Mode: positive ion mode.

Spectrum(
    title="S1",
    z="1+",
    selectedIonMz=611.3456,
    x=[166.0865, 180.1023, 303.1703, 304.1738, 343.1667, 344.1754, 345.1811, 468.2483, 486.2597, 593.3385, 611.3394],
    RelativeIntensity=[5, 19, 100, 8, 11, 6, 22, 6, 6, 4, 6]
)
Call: Ion C33H47N4O7+, likely [M+H]+ of C33H46N4O7; structure open. Class: Tetrapyrroles and derivatives. RT 214 s.
Annotated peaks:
611.3394: precursor
486.2597: C26H36N3O6+
468.2483: C26H34N3O5+
345.1811: C19H25N2O4+
344.1754: C22H22N3O+
343.1667: C19H23N2O4+
303.1703: C17H23N2O3+
180.1023: C10H14NO2+
166.0865: C9H12NO2+

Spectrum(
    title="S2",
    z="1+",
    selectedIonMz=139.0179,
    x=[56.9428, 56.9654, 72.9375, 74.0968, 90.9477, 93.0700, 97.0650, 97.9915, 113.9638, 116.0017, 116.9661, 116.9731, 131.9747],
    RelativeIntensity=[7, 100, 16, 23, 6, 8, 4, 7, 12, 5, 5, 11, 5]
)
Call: Likely inorganic or metal-containing ion. RT 214 s.

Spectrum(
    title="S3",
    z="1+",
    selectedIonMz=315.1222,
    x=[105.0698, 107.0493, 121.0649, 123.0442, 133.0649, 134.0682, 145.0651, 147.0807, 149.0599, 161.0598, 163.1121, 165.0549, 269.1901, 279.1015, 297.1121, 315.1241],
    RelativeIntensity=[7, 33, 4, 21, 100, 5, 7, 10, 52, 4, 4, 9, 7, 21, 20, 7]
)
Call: [M+H]+ of C18H18O5; a weak lead is 6-Hydroxyenterolactone, O=C1OCC(Cc2cccc(O)c2)C1Cc1cc(O)ccc1O or something close to it. Class: Furanoid lignans. RT 215 s.
Annotated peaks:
315.1241: precursor
297.1121: C18H17O4+ (loss of H2O)
279.1015: C18H15O3+ (loss of 2 H2O)
165.0549: C9H9O3+
163.1121: C11H15O+
161.0598: C10H9O2+
149.0599: C9H9O2+
147.0807: C10H11O+
145.0651: C10H9O+
133.0649: C9H9O+
123.0442: C7H7O2+
121.0649: C8H9O+
107.0493: C7H7O+
105.0698: C8H9+
Chance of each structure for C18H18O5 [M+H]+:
5-Hydroxyenterolactone, O=C1OCC(Cc2cccc(O)c2)C1Cc1cc(O)cc(O)c1: 0.26
4'-Hydroxyenterolactone, O=C1OCC(Cc2ccc(O)c(O)c2)C1Cc1cccc(O)c1: 0.10
4-Hydroxyenterolactone, O=C1OCC(Cc2cccc(O)c2)C1Cc1ccc(O)c(O)c1: 0.08
6'-Hydroxyenterolactone, O=C1OCC(Cc2cc(O)ccc2O)C1Cc1cccc(O)c1: 0.04
6-Hydroxyenterolactone, O=C1OCC(Cc2cccc(O)c2)C1Cc1cc(O)ccc1O: 0.04
none of these: 0.48

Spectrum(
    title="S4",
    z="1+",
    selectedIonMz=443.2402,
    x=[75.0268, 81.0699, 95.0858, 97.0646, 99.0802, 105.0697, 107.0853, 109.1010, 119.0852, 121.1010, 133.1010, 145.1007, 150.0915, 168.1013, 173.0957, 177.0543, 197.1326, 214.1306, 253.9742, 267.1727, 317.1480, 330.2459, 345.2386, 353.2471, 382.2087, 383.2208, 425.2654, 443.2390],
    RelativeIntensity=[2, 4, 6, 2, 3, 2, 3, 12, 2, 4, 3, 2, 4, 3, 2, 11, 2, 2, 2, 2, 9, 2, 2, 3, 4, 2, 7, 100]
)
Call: Best ion formula, uncertain: C24H36NaO6+. RT 216 s.
Annotated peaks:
443.2390: precursor
383.2208: C22H32NaO4+ (loss of C2H4O2)
267.1727: C17H24NaO+
197.1326: C15H17+
177.0543: C10H9O3+
173.0957: C12H13O+
145.1007: C11H13+
133.1010: C10H13+
121.1010: C9H13+
119.0852: C9H11+
109.1010: C8H13+
107.0853: C8H11+
105.0697: C8H9+
99.0802: C6H11O+
97.0646: C6H9O+
95.0858: C7H11+
81.0699: C6H9+

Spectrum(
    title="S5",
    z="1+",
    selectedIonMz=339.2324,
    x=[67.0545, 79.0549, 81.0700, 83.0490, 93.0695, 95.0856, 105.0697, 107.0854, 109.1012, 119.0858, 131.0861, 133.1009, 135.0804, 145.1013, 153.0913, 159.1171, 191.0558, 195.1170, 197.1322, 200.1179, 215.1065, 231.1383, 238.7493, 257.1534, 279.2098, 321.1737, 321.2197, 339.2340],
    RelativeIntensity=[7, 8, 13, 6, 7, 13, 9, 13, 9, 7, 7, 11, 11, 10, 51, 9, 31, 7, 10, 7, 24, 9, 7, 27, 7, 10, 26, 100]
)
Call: Best ion formula, uncertain: C23H31O2+. RT 216 s.
Annotated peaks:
339.2340: precursor
257.1534: C17H21O2+ (loss of C6H10)
231.1383: C15H19O2+
215.1065: C14H15O2+
197.1322: C15H17+
195.1170: C15H15+
159.1171: C12H15+
153.0913: C9H13O2+
145.1013: C11H13+
135.0804: C9H11O+
133.1009: C10H13+
131.0861: C10H11+
119.0858: C9H11+
109.1012: C8H13+
107.0854: C8H11+
105.0697: C8H9+
95.0856: C7H11+
93.0695: C7H9+
83.0490: C5H7O+
81.0700: C6H9+
79.0549: C6H7+
67.0545: C5H7+

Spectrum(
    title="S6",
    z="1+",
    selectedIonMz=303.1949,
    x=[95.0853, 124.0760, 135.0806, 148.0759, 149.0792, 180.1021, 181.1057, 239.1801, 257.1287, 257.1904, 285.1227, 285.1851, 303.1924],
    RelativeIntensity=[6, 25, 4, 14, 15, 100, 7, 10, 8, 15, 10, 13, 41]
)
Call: Composition C19H27O3+; not identified further. This ion alone may not settle the call. Some main peaks are unassigned, so the spectrum may be mixed. RT 216 s.

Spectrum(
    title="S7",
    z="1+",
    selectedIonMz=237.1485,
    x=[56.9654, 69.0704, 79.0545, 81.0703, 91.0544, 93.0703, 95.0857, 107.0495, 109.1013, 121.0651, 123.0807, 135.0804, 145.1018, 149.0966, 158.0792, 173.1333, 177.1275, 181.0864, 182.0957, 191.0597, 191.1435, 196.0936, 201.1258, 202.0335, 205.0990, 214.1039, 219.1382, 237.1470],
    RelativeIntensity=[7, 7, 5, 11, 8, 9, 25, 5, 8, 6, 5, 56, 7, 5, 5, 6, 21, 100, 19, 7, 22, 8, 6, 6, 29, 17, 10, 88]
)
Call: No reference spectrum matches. Formula candidates: C14H21O3+ 0.85. Assuming C14H21O3+: assigned ions: 219.1382 C14H19O2+, 191.1435 C13H19O+, 181.0864 C10H13O3+, 177.1275 C12H17O+, 173.1333 C13H17+, 149.0966 C10H13O+, 145.1018 C11H13+, 135.0804 C9H11O+, 123.0807 C8H11O+, 121.0651 C8H9O+, 109.1013 C8H13+, 107.0495 C7H7O+, 95.0857 C7H11+, 93.0703 C7H9+, 91.0544 C7H7+, 81.0703 C6H9+, 79.0545 C6H7+, 69.0704 C5H9+. Losses from the precursor: H2O to 219.1382, CH2O2 to 191.1435, C4H8 to 181.0864, C2H4O2 to 177.1275. RT 217 s.

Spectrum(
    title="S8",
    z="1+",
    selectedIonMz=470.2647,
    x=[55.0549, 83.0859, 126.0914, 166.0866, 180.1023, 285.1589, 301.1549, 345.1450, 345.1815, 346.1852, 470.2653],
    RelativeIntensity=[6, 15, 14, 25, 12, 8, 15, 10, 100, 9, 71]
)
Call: Best ion formula, uncertain: C26H36N3O5+. Possibly formed in the source. RT 218 s.
Annotated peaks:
470.2653: precursor
345.1815: C19H25N2O4+
345.1450: C18H21N2O5+
301.1549: C17H21N2O3+
285.1589: C17H21N2O2+
180.1023: C10H14NO2+
166.0866: C9H12NO2+
126.0914: C7H12NO+
83.0859: C6H11+
55.0549: C4H7+

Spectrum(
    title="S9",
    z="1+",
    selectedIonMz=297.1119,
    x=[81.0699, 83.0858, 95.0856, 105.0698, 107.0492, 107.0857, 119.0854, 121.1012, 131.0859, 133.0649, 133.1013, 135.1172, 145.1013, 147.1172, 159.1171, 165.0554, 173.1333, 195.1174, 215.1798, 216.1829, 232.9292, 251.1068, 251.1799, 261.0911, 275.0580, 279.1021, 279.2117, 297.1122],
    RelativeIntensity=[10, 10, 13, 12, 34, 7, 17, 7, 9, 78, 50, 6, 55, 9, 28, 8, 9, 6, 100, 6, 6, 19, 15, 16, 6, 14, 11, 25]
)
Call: Best ion formula, uncertain: C18H17O4+. RT 218 s.
Annotated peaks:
297.1122: precursor
279.1021: C18H15O3+ (loss of H2O)
261.0911: C18H13O2+ (loss of 2 H2O)
251.1068: C17H15O2+ (loss of CH2O2)
195.1174: C15H15+
165.0554: C9H9O3+
145.1013: C11H13+
133.1013: C10H13+
133.0649: C9H9O+
131.0859: C10H11+
119.0854: C9H11+
107.0857: C8H11+
107.0492: C7H7O+
105.0698: C8H9+
95.0856: C7H11+
83.0858: C6H11+
81.0699: C6H9+
Chance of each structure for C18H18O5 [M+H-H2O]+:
4-Hydroxyenterolactone, O=C1OCC(Cc2cccc(O)c2)C1Cc1ccc(O)c(O)c1: 0.06
5-Hydroxyenterolactone, O=C1OCC(Cc2cccc(O)c2)C1Cc1cc(O)cc(O)c1: 0.04
none of these: 0.90

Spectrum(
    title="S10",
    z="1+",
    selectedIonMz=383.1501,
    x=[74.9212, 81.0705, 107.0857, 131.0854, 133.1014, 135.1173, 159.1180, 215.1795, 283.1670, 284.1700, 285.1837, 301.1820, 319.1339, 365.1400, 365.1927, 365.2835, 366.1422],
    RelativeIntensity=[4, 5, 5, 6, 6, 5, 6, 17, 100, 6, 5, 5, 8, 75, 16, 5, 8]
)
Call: Best ion formula, uncertain: C17H28NaO6S+. RT 218 s.
Annotated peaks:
365.1400: C17H26NaO5S+ (loss of H2O)
319.1339: C16H24NaO3S+ (loss of CH2O2 + H2O)
285.1837: C17H26NaO2+ (loss of H2O4S)
215.1795: C16H23+
159.1180: C12H15+
135.1173: C10H15+
133.1014: C10H13+
131.0854: C10H11+
107.0857: C8H11+
81.0705: C6H9+

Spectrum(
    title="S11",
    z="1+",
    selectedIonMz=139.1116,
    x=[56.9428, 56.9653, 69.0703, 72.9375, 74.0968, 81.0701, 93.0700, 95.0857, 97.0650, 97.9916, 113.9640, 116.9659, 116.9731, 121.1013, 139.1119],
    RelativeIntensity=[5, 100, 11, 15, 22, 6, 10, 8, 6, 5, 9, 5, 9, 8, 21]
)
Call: Composition C9H15O+; not identified further. Some main peaks are unassigned, so the spectrum may be mixed. RT 219 s.

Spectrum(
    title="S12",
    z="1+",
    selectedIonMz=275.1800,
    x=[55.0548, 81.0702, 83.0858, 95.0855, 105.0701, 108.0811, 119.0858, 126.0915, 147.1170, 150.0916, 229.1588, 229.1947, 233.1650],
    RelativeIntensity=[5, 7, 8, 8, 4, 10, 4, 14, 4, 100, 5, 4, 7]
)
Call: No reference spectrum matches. Formula: undetermined. By mass alone: 126.0915 C7H12NO+, 95.0855 C7H11+, 83.0858 C6H11+, 81.0702 C6H9+, 55.0548 C4H7+. RT 219 s.

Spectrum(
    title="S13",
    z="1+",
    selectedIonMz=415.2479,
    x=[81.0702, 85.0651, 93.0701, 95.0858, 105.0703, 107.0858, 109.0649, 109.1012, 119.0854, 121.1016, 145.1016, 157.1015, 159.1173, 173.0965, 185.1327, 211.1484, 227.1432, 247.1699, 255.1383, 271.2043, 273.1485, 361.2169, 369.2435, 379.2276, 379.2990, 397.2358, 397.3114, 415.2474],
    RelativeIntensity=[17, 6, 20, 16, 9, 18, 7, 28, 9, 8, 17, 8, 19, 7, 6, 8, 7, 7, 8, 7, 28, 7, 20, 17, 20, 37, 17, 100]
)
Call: Composition C25H35O5+; not identified further. RT 220 s.
Annotated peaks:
415.2474: precursor
379.2276: C25H31O3+ (loss of 2 H2O)
369.2435: C24H33O3+ (loss of CH2O2)
361.2169: C25H29O2+ (loss of 3 H2O)
273.1485: C17H21O3+
255.1383: C17H19O2+
247.1699: C16H23O2+
227.1432: C16H19O+
211.1484: C16H19+
185.1327: C14H17+
173.0965: C12H13O+
159.1173: C12H15+
157.1015: C12H13+
145.1016: C11H13+
121.1016: C9H13+
119.0854: C9H11+
109.1012: C8H13+
109.0649: C7H9O+
107.0858: C8H11+
105.0703: C8H9+
95.0858: C7H11+
93.0701: C7H9+
85.0651: C5H9O+
81.0702: C6H9+

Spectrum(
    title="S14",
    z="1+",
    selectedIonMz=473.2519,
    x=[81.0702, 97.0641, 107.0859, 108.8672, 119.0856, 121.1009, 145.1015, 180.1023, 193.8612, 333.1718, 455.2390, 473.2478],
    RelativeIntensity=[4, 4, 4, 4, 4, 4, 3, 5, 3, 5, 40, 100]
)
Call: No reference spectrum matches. Formula: undetermined. By mass alone: 145.1015 C11H13+, 121.1009 C9H13+, 119.0856 C9H11+, 107.0859 C8H11+, 81.0702 C6H9+. RT 220 s.

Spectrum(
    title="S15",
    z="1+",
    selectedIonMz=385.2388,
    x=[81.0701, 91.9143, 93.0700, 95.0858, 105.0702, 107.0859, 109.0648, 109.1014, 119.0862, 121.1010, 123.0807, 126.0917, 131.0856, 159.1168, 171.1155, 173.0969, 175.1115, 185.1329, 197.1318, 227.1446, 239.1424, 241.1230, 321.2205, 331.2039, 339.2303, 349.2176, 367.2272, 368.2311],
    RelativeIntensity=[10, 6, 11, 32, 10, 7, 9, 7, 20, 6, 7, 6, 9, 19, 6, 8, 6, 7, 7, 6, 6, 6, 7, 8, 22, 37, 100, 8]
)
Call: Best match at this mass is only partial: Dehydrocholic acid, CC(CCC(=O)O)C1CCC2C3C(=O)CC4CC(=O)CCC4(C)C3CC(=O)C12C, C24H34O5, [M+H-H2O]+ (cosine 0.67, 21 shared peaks). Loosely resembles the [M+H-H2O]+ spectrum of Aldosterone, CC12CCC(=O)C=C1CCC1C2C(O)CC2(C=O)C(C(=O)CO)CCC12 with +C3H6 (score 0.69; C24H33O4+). Formula candidates: C24H33O4+ 0.83. Assuming C24H33O4+: main product ions: 367.2272 C24H31O3+, 349.2176 C24H29O2+, 321.2205 C23H29O+, 241.1230 C16H17O2+, 239.1424 C17H19O+, 197.1318 C15H17+, 185.1329 C14H17+, 175.1115 C12H15O+, 173.0969 C12H13O+, 159.1168 C12H15+, 131.0856 C10H11+, 123.0807 C8H11O+, 121.1010 C9H13+, 119.0862 C9H11+, 109.1014 C8H13+, 109.0648 C7H9O+, 107.0859 C8H11+, 105.0702 C8H9+, 95.0858 C7H11+, 93.0700 C7H9+, 81.0701 C6H9+. Losses from the precursor: 2 H2O to 349.2176. RT 221 s.

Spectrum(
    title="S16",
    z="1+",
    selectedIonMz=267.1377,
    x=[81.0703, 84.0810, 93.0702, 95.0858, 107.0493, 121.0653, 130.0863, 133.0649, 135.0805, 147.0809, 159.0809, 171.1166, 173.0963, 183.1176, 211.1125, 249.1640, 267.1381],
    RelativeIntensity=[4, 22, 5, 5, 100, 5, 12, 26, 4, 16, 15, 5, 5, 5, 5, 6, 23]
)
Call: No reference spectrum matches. Formula: undetermined. By mass alone: 171.1166 C13H15+, 130.0863 C6H12NO2+, 121.0653 C8H9O+, 107.0493 C7H7O+, 93.0702 C7H9+, 84.0810 C5H10N+. Commonly read as 84.0810 (lysine or pipecolate immonium), though other structures fit. RT 222 s.

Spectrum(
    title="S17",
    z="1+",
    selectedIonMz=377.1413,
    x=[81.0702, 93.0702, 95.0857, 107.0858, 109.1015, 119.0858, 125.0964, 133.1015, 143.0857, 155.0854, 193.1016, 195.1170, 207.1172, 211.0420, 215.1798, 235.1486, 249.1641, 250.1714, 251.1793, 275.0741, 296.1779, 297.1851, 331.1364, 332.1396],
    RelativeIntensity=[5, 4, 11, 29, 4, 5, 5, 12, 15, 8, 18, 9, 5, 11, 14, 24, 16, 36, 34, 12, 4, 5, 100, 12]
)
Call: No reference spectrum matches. Formula candidates: C20H25O5S+ 0.90. Assuming C20H25O5S+: assigned ions: 331.1364 C19H23O3S+, 297.1851 C20H25O2+, 275.0741 C15H15O3S+, 251.1793 C19H23+, 249.1641 C19H21+, 235.1486 C18H19+, 215.1798 C16H23+, 211.0420 C10H11O3S+, 207.1172 C16H15+, 195.1170 C15H15+, 193.1016 C15H13+, 155.0854 C12H11+, 143.0857 C11H11+, 133.1015 C10H13+, 125.0964 C8H13O+, 119.0858 C9H11+, 109.1015 C8H13+, 107.0858 C8H11+, 95.0857 C7H11+, 93.0702 C7H9+, 81.0702 C6H9+. Losses from the precursor: CH2O2 to 331.1364. RT 223 s.

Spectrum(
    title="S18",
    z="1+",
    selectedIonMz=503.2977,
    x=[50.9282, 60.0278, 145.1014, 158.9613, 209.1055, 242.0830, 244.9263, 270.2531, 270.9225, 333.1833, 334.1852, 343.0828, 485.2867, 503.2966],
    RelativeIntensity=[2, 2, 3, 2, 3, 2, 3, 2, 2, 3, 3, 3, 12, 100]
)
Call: [M+Na]+ of C27H44O7; a weak lead is Ecdysterone, CC(C)(O)CCC(O)C(C)(O)C1CCC2(O)C3=CC(=O)C4CC(O)C(O)CC4(C)C3CCC12C or something close to it. RT 223 s.

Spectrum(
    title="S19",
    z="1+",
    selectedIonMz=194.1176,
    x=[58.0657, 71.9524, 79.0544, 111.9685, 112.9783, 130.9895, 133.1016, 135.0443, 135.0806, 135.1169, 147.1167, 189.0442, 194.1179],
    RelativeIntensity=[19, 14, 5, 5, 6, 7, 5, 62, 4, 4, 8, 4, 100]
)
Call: Ion C11H16NO2+, likely [M]+ of C11H16NO2; structure open. RT 223 s.
Annotated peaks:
194.1179: precursor
135.1169: C10H15+ (loss of CHNO2)
135.0806: C9H11O+ (loss of C2H5NO)
135.0443: C8H7O2+ (loss of C3H9N)
133.1016: C10H13+ (loss of CH3NO2)
79.0544: C6H7+
58.0657: C3H8N+
Chance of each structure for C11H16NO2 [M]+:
(4-carboxyphenyl)methyl-trimethylazanium, C[N+](C)(C)Cc1ccc(C(=O)O)cc1: 0.48
(3-carboxyphenyl)methyl-trimethylazanium, C[N+](C)(C)Cc1cccc(C(=O)O)c1: 0.03
none of these: 0.49

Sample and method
Organism or sample type: Rattus norvegicus
Mass spectrometer: Q Exactive
Preparation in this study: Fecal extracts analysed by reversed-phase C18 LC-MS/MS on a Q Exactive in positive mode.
Material: feces
Treatment: prebiotic diet
Setting: normal light-dark cycle
Title: ONR Primary - Rat - fecal
Repository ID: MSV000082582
